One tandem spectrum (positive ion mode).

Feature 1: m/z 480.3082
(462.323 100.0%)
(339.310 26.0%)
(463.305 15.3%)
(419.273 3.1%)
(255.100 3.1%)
The ion is C23H47NO7P+. This scan alone may not settle the call. Much of the strong signal is not assigned to this ion. RT 22.3 min.

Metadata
Sample origin: Homo sapiens
Acquired on: LTQ Orbitrap Velos
This injection: method: lipidomics LC-MS/MS, HSST3 column, positive mode; treatment: icMERS-CoV infection; material: primary lung fibroblasts; time: 24 h
Dataset: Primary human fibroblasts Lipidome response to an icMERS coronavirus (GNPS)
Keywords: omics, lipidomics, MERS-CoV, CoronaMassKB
